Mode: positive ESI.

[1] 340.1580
{"peak_mz": [340.1564, 132.0115, 280.1369, 294.1511, 116.0710, 234.1317, 131.0856, 79.0549, 91.0551, 81.0704, 159.1164, 117.0703, 93.0705, 154.1227, 86.0063, 67.0550, 105.0697, 214.1443, 146.0269, 95.0860, 131.0166, 83.0857, 98.0599, 133.1025, 53.9743], "rel_int": [9999, 6264, 5580, 3569, 2080, 1651, 1506, 1415, 1405, 1352, 1308, 1261, 1207, 1171, 1146, 1099, 934, 912, 898, 746, 665, 607, 564, 533, 454], "ann": ["C17H26NO4S+ precursor", "C4H6NO2S+", "C15H22NO2S+ (C2H4O2 lost)", "", "C5H10NO2+", "C14H20NS+", "C10H11+", "C6H7+", "C7H7+", "C6H9+", "C12H15+", "C9H9+", "C7H9+", "C9H16NO+", "C3H4NS+", "C5H7+", "C8H9+", "C11H20NO3+", "C5H8NO2S+", "C7H11+", "C5H7O2S+", "C6H11+", "C5H8NO+", "", ""]}
Which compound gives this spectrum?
Tentative composition C17H26NO4S+. Likely class: Carboxylic acids and derivatives. (p = 0.87). It comes off at 3.6 min.

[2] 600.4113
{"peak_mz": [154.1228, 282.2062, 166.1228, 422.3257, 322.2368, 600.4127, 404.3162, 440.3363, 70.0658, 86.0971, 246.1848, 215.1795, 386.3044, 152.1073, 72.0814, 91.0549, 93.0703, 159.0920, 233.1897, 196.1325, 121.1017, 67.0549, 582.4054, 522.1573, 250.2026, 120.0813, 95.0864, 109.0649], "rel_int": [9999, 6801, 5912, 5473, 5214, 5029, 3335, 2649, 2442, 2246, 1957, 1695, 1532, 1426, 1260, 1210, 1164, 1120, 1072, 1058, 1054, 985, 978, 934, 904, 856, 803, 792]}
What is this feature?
Fragments with one fitting formula: 166.1228 C10H16NO+, 159.0920 C10H11N2+, 154.1228 C9H16NO+, 152.1073 C9H14NO+, 121.1017 C9H13+, 120.0813 C8H10N+, 109.0649 C7H9O+, 93.0703 C7H9+, 91.0549 C7H7+, 86.0971 C5H12N+, 72.0814 C4H10N+, 70.0658 C4H8N+. Commonly read as 86.0971 (leucine or isoleucine immonium), 70.0658 (proline immonium), though other structures fit. Formula candidates: C33H54N5O5+ (score 0.12, explains 100%). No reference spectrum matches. It comes off at 3.6 min.

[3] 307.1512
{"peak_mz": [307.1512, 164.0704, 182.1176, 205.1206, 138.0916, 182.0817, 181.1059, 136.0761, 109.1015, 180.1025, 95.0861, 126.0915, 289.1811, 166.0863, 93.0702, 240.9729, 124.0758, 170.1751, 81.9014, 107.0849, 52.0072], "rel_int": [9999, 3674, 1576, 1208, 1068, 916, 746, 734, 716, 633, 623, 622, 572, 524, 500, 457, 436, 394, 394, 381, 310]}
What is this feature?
Tentative composition C15H24NaO5+. The call may need more than this one scan. It comes off at 3.6 min.

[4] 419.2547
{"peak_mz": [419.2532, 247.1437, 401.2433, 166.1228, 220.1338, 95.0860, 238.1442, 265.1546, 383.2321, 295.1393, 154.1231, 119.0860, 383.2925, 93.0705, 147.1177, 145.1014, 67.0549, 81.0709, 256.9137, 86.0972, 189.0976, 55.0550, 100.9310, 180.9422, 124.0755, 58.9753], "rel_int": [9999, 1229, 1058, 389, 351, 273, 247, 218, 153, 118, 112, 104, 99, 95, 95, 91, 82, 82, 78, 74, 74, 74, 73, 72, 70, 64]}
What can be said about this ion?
Fragments with one fitting formula: 166.1228 C10H16NO+, 154.1231 C9H16NO+, 145.1014 C11H13+, 124.0755 C7H10NO+, 119.0860 C9H11+, 95.0860 C7H11+, 93.0705 C7H9+. Formula candidates: C23H35N2O5+ (score 0.50, explains 73%). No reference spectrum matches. It comes off at 3.7 min.

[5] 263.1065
{"peak_mz": [263.1064, 245.0959, 235.1110, 248.0832, 217.1013, 135.0440, 233.0959, 119.0494, 169.0645, 131.0492, 220.0882, 107.0494, 91.0543, 261.0916, 135.1170, 121.1013, 95.0860, 70.0657, 202.0770, 207.0796, 109.0656, 107.0851], "rel_int": [9999, 5029, 1308, 1222, 766, 729, 663, 549, 456, 410, 395, 377, 347, 327, 266, 258, 242, 236, 226, 222, 222, 206], "ann": ["C18H15O2+ precursor", "C18H13O+ (H2O lost)", "", "C17H12O2+•", "C17H13+ (CH2O2 lost)", "C8H7O2+", "C17H13O+ (CH2O lost)", "C8H7O+", "C12H9O+ (C6H6O lost)", "C9H7O+", "", "C7H7O+", "C7H7+", "", "", "", "", "", "", "", "C7H9O+", ""]}
What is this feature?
Likely formula C18H14O2 ([M+H]+, ion C18H15O2+). (p = 0.71). It comes off at 3.7 min.

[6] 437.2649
{"peak_mz": [331.2377, 236.1278, 238.1437, 349.2486, 266.1388, 172.1333, 437.2610, 154.1226, 166.1227, 178.1225, 220.1335, 180.1381, 248.1280, 192.1392], "rel_int": [9999, 3618, 3327, 2829, 2583, 2063, 1760, 1463, 1459, 1412, 866, 751, 530, 402], "ann": ["C20H31N2O2+", "C13H18NO3+", "C13H20NO3+", "C20H33N2O3+ (C3H4O3 lost)", "C14H20NO4+", "C9H18NO2+", "C23H37N2O6+ precursor", "C9H16NO+", "C10H16NO+", "C11H16NO+", "C13H18NO2+", "C11H18NO+", "C14H18NO3+", "C12H18NO+"]}
Best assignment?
Likely formula C23H36N2O6 ([M+H]+, ion C23H37N2O6+). (p = 0.77). It comes off at 3.8 min.

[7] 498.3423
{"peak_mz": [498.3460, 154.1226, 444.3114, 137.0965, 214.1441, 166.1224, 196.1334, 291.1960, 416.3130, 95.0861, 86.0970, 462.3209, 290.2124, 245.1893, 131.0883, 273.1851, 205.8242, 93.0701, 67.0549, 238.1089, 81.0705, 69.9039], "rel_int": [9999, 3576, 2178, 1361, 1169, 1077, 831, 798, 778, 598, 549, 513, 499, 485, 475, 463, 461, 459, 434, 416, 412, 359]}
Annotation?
Precursor loses 3 H2O to 444.3114. Formula candidates: C27H48NO7+ (score 0.81, explains 85%). Assuming C27H48NO7+: peaks explained: 462.3209 C27H44NO5+, 444.3114 C27H42NO4+, 291.1960 C18H27O3+, 290.2124 C18H28NO2+, 273.1851 C18H25O2+, 214.1441 C11H20NO3+, 196.1334 C11H18NO2+, 166.1224 C10H16NO+, 154.1226 C9H16NO+, 137.0965 C9H13O+, 95.0861 C7H11+, 93.0701 C7H9+, 86.0970 C5H12N+, 81.0705 C6H9+, 67.0549 C5H7+. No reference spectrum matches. It comes off at 3.8 min.

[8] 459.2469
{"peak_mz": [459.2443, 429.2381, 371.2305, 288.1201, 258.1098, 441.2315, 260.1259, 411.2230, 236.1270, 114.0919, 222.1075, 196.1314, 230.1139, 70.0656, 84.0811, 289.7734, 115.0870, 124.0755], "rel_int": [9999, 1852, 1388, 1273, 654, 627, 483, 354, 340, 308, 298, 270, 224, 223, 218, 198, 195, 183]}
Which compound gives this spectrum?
Precursor loses CH2O to 429.2381. Fragments with one fitting formula: 124.0755 C7H10NO+, 115.0870 C5H11N2O+, 114.0919 C6H12NO+, 84.0811 C5H10N+, 70.0656 C4H8N+. No formula scored well. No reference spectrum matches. It comes off at 3.8 min.

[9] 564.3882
{"peak_mz": [236.1256, 393.2610, 564.3871, 375.2529, 351.2525, 194.1154, 70.0657, 218.1157, 410.2881, 546.3755, 539.3541, 176.1044, 290.8197, 73.9846], "rel_int": [9999, 7958, 6357, 2361, 2331, 1405, 917, 893, 823, 702, 527, 499, 489, 423], "ann": ["C11H19NNaO3+", "C21H38NaO5+", "C30H55NNaO7+ precursor", "", "C21H35O4+", "C9H17NNaO2+", "C4H8N+", "C11H17NNaO2+", "C21H41NNaO5+", "C30H53NNaO6+ (H2O lost)", "", "C9H15NNaO+", "", ""]}
Which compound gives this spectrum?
Tentative composition C30H55NNaO7+. This ion alone may not settle the call. (p = 0.90). It comes off at 3.8 min.

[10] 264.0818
{"peak_mz": [246.0712, 244.0755, 264.0822, 109.0450, 236.0861, 168.0439, 216.0804, 140.0495, 116.0498, 245.0643, 235.0787], "rel_int": [9999, 8266, 5273, 3794, 1548, 1374, 1302, 1117, 1080, 643, 551], "ann": ["C17H9FN+ (H2O lost)", "C17H10NO+ (HF lost)", "C17H11FNO+ precursor", "C7H6F+", "", "C11H6NO+ (C6H5F lost)", "C16H10N+ (CHFO lost)", "C10H6N+", "", "", ""]}
Which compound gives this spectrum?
Likely formula C17H10FNO ([M+H]+, ion C17H11FNO+). (p = 0.81). It comes off at 3.8 min.
Ranked candidates for C17H10FNO [M+H]+: N#Cc1cc(-c2ccc(O)c(F)c2)cc2ccccc12 (in silico): 8% | 3-(3-fluorophenyl)-7-hydroxynaphthalene-1-carbonitrile, N#Cc1cc(-c2cccc(F)c2)cc2ccc(O)cc12 (in silico): 5% | not listed: 87%

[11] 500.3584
{"peak_mz": [214.1436, 196.1331, 500.3553, 314.2333, 198.1488, 154.1224, 180.1380, 166.1222, 95.0861, 309.7527, 137.0958, 386.2537, 83.0860, 266.2120, 84.0812, 331.0793, 124.0760, 180.1025, 170.8184, 118.8363], "rel_int": [9999, 7450, 4233, 2444, 1869, 1225, 1090, 1086, 825, 759, 630, 623, 589, 585, 537, 532, 500, 477, 463, 450], "ann": ["C11H20NO3+", "C11H18NO2+", "C27H50NO7+ precursor", "C17H32NO4+", "C11H20NO2+", "C9H16NO+", "C11H18NO+", "C10H16NO+", "C7H11+", "", "C9H13O+", "C20H36NO6+", "C6H11+", "C16H28NO2+", "", "", "", "C10H14NO2+", "", ""]}
Annotation?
Tentative composition C27H50NO7+. The call may need more than this one scan. (p = 0.52). It comes off at 3.9 min.

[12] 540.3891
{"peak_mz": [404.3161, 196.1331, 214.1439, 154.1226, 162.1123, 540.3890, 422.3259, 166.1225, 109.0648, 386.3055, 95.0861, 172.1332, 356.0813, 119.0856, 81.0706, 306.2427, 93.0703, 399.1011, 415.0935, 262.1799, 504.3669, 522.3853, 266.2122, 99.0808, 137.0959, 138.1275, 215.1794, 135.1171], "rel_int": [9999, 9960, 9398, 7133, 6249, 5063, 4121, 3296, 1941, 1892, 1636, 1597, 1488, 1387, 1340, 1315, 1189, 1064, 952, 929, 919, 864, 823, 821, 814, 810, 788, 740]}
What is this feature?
Formula candidates: C30H54NO7+ (score 0.84, explains 80%). Assuming C30H54NO7+: peaks explained: 422.3259 C25H44NO4+, 404.3161 C25H42NO3+, 306.2427 C19H32NO2+, 266.2122 C16H28NO2+, 262.1799 C16H24NO2+, 215.1794 C16H23+, 214.1439 C11H20NO3+, 196.1331 C11H18NO2+, 172.1332 C9H18NO2+, 166.1225 C10H16NO+, 162.1123 C7H16NO3+, 154.1226 C9H16NO+, 138.1275 C9H16N+, 137.0959 C9H13O+, 135.1171 C10H15+, 119.0856 C9H11+, 109.0648 C7H9O+, 99.0808 C6H11O+, 95.0861 C7H11+, 93.0703 C7H9+, 81.0706 C6H9+. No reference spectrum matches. It comes off at 3.9 min.

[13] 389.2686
{"peak_mz": [353.2471, 335.2368, 325.2524, 389.2714, 371.2582, 145.1010, 307.2419, 199.1481, 213.1637, 147.1170, 107.0859, 95.0858, 161.1324, 197.1324, 317.2261, 225.1644, 133.1010, 165.1267, 211.1487, 121.1018, 105.0706, 159.1174, 119.0861, 81.0708, 131.0861, 109.1020, 93.0706, 185.1327], "rel_int": [9999, 9101, 8046, 6264, 5058, 4626, 3984, 3005, 2942, 2661, 2549, 2324, 2195, 2153, 2148, 2104, 2080, 2015, 1950, 1883, 1881, 1837, 1727, 1698, 1688, 1562, 1535, 1410], "ann": ["C24H33O2+ (2 H2O lost)", "C24H31O+ (3 H2O lost)", "C23H33O+ (CH2O2 + H2O lost)", "C24H37O4+ precursor", "C24H35O3+ (H2O lost)", "C11H13+", "C23H31+ (CH6O4 lost)", "C15H19+", "C16H21+", "C11H15+", "C8H11+", "C7H11+", "C12H17+", "C15H17+", "C24H29+ (H8O4 lost)", "C17H21+", "C10H13+", "C11H17O+", "C16H19+", "C9H13+", "C8H9+", "C12H15+", "C9H11+", "C6H9+", "C10H11+", "C8H13+", "C7H9+", "C14H17+"]}
What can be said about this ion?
Composition C24H37O4+; not identified further. Likely class: Steroids and steroid derivatives. This scan alone may not settle the call. (p = 0.97). It comes off at 3.9 min.

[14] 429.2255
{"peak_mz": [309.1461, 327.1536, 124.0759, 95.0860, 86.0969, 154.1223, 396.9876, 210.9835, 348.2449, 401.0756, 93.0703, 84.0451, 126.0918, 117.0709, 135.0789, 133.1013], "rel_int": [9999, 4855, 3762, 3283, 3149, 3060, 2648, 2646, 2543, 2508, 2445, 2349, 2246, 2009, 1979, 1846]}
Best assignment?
Fragments with one fitting formula: 133.1013 C10H13+, 126.0918 C7H12NO+, 124.0759 C7H10NO+, 95.0860 C7H11+, 93.0703 C7H9+, 86.0969 C5H12N+, 84.0451 C4H6NO+. Commonly read as 86.0969 (leucine or isoleucine immonium), 84.0451 (glutamate or glutamine fragment), though other structures fit. No formula scored well. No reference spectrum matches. It comes off at 3.9 min.

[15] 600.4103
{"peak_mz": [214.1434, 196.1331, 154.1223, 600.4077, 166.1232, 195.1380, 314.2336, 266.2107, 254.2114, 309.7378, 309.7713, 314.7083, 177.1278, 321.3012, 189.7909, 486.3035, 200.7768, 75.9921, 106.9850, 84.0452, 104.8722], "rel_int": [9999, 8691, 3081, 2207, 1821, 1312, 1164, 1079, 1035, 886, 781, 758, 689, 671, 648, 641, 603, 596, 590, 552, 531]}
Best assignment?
Formula candidates: C32H58NO9+ (score 0.54, explains 60%). Assuming C32H58NO9+: fragments: 314.2336 C17H32NO4+, 254.2114 C15H28NO2+, 214.1434 C11H20NO3+, 196.1331 C11H18NO2+, 195.1380 C12H19O2+, 177.1278 C12H17O+, 166.1232 C10H16NO+, 154.1223 C9H16NO+. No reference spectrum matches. It comes off at 3.9 min.

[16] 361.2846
{"peak_mz": [236.1286, 166.1225, 208.1332, 72.0814, 134.0964, 344.2581, 361.2855, 176.1069, 126.0915, 83.0861, 154.1227, 218.1186, 194.1178, 81.0705, 67.0551, 273.1856, 301.1541, 163.0759, 109.1018, 55.0550, 119.0860, 235.1152, 161.0962, 171.1173, 107.0861, 255.1725, 124.0763, 84.0811], "rel_int": [9999, 4858, 2925, 2851, 2751, 2732, 2490, 2368, 1913, 1714, 1670, 1415, 1257, 1008, 871, 857, 820, 720, 716, 660, 636, 604, 603, 592, 538, 532, 525, 504], "ann": ["", "C10H16NO+", "C12H18NO2+", "C4H10N+", "C9H12N+", "C22H34NO2+ (NH3 lost)", "C22H37N2O2+ precursor", "C11H14NO+", "C7H12NO+", "C6H11+", "C9H16NO+", "C13H16NO2+", "C11H16NO2+", "C6H9+", "C5H7+", "C18H25O2+ (C4H12N2 lost)", "", "C10H11O2+", "C8H13+", "C4H7+", "C9H11+", "", "C11H13O+", "C13H15+", "C8H11+", "", "C7H10NO+", "C5H10N+"]}
What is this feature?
Tentative composition C22H37N2O2+. (p = 0.55). It comes off at 3.9 min.

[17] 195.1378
{"peak_mz": [81.0341, 121.0650, 195.1381, 154.1226, 93.0704, 67.0549, 83.0497, 81.0704, 79.0548, 131.0855, 117.0702, 95.0860, 91.0547, 107.0859, 133.1010, 97.0651, 135.0804, 159.1166, 71.0498, 105.0702, 107.0497, 121.1014, 55.0550, 95.0495, 57.0341, 135.1170, 109.1015, 119.0858], "rel_int": [9999, 4953, 3889, 3388, 3254, 2998, 2580, 2273, 2141, 2127, 1775, 1753, 1744, 1450, 1446, 1424, 1188, 1077, 1072, 1014, 967, 940, 875, 871, 630, 624, 622, 611], "ann": ["C5H5O+", "C8H9O+ (C4H10O lost)", "C12H19O2+ precursor", "", "C7H9+", "C5H7+", "C5H7O+", "C6H9+", "C6H7+", "C10H11+ (C2H8O2 lost)", "C9H9+ (C3H10O2 lost)", "C7H11+", "C7H7+", "C8H11+ (C4H8O2 lost)", "C10H13+ (C2H6O2 lost)", "C6H9O+ (C6H10O lost)", "C9H11O+ (C3H8O lost)", "C12H15+ (2 H2O lost)", "C4H7O+", "C8H9+ (C4H10O2 lost)", "C7H7O+ (C5H12O lost)", "C9H13+ (C3H6O2 lost)", "C4H7+", "C6H7O+", "C3H5O+", "C10H15+ (C2H4O2 lost)", "C8H13+ (C4H6O2 lost)", "C9H11+ (C3H8O2 lost)"]}
Which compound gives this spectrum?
Likely formula C12H18O2 ([M+H]+, ion C12H19O2+). (p = 0.76). It comes off at 4.0 min.

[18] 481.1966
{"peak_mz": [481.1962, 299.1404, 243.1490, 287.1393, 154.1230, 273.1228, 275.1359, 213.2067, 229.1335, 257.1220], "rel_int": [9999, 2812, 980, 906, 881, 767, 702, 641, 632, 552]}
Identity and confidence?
Formula candidates: C26H29N2O7+ (score 0.82, explains 82%). If right, neutral C26H28N2O7, [M+H]+. Assuming C26H29N2O7+: fragment formulas: 299.1404 C17H19N2O3+, 287.1393 C16H19N2O3+, 273.1228 C15H17N2O3+, 243.1490 C15H19N2O+, 229.1335 C14H17N2O+, 154.1230 C9H16NO+. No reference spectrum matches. It comes off at 4.0 min.

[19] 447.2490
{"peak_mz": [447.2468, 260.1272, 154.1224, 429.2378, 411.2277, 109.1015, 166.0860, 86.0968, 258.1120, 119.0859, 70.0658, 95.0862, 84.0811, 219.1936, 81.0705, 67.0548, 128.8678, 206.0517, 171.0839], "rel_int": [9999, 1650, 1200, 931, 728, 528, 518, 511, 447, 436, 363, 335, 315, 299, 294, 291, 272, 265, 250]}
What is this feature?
Precursor loses 2 H2O to 411.2277. Fragments with one fitting formula: 154.1224 C9H16NO+, 119.0859 C9H11+, 109.1015 C8H13+, 95.0862 C7H11+, 86.0968 C5H12N+, 84.0811 C5H10N+, 81.0705 C6H9+, 70.0658 C4H8N+, 67.0548 C5H7+. Commonly read as 86.0968 (leucine or isoleucine immonium), 84.0811 (lysine or pipecolate immonium), 70.0658 (proline immonium), though other structures fit. No formula scored well. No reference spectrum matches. It comes off at 4.0 min.

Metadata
Species: Homo sapiens
Mass spectrometer: Q Exactive
Sample: clinical group: rheumatoid arthritis; material: feces; extract: methanol-water (1:1); method: C18 reverse phase, ESI positive, Q Exactive; time: visit T3; treatment: anti-inflammatory diet
Project: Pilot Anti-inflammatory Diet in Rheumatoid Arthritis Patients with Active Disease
Tags: rheumatoid arthritis, diet
